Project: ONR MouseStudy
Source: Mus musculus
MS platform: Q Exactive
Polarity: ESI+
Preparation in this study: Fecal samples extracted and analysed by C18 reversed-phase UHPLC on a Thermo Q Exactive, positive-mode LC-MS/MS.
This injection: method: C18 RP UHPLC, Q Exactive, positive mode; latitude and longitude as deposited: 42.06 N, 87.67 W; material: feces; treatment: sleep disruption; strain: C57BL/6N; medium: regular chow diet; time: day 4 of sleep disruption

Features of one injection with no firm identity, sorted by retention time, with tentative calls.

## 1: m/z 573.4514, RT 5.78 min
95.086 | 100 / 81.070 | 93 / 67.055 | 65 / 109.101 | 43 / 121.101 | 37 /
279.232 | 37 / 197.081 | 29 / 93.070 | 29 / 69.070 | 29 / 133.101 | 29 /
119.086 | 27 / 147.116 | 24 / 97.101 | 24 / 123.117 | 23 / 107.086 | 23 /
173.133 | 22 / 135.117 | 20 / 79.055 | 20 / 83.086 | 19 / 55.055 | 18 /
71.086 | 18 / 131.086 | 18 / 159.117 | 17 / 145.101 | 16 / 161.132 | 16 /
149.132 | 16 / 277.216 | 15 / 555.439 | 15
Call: Ion formula probably C34H62NaO5+. This spectrum alone may not be enough to confirm it.
Peaks:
55.055 C4H7+
67.055 C5H7+
69.070 C5H9+
71.086 C5H11+
79.055 C6H7+
81.070 C6H9+
83.086 C6H11+
93.070 C7H9+
95.086 C7H11+
97.101 C7H13+
107.086 C8H11+
109.101 C8H13+
119.086 C9H11+
123.117 C9H15+
131.086 C10H11+
135.117 C10H15+
145.101 C11H13+
147.116 C11H15+
149.132 C11H17+
159.117 C12H15+
161.132 C12H17+
173.133 C13H17+
197.081 C10H13O4+
277.216 C18H29O2+
279.232 C18H31O2+
555.439 C34H60NaO4+ loss of H2O

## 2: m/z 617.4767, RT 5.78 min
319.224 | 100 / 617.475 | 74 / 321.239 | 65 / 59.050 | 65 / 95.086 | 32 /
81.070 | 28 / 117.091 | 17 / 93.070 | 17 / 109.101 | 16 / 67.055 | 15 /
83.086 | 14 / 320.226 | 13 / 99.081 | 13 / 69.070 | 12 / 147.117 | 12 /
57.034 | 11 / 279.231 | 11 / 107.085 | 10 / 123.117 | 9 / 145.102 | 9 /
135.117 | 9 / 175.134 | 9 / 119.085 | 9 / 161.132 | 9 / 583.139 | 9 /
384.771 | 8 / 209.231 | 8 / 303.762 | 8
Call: Ion formula probably C36H66NaO6+.
Peaks:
57.034 C3H5O+
59.050 C3H7O+
67.055 C5H7+
69.070 C5H9+
81.070 C6H9+
83.086 C6H11+
93.070 C7H9+
95.086 C7H11+
99.081 C6H11O+
107.085 C8H11+
109.101 C8H13+
117.091 C6H13O2+
119.085 C9H11+
123.117 C9H15+
135.117 C10H15+
145.102 C11H13+
147.117 C11H15+
161.132 C12H17+
319.224 C18H32NaO3+
321.239 C18H34NaO3+
617.475 C36H66NaO6+ precursor

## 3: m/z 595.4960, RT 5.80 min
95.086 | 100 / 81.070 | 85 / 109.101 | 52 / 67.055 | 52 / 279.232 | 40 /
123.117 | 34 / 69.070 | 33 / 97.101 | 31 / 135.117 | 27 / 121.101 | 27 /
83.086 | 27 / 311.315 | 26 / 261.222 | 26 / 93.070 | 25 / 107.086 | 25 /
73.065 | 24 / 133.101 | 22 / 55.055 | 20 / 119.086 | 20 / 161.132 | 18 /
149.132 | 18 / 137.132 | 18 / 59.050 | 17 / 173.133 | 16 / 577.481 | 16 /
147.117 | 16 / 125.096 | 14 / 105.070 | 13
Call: Ion formula probably C36H67O6+. Another ion of the same compound would help confirm this.
Peaks:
55.055 C4H7+
59.050 C3H7O+
67.055 C5H7+
69.070 C5H9+
73.065 C4H9O+
81.070 C6H9+
83.086 C6H11+
93.070 C7H9+
95.086 C7H11+
97.101 C7H13+
105.070 C8H9+
107.086 C8H11+
109.101 C8H13+
119.086 C9H11+
123.117 C9H15+
125.096 C8H13O+
135.117 C10H15+
137.132 C10H17+
147.117 C11H15+
149.132 C11H17+
161.132 C12H17+
173.133 C13H17+
261.222 C18H29O+
279.232 C18H31O2+
577.481 C36H65O5+ loss of H2O
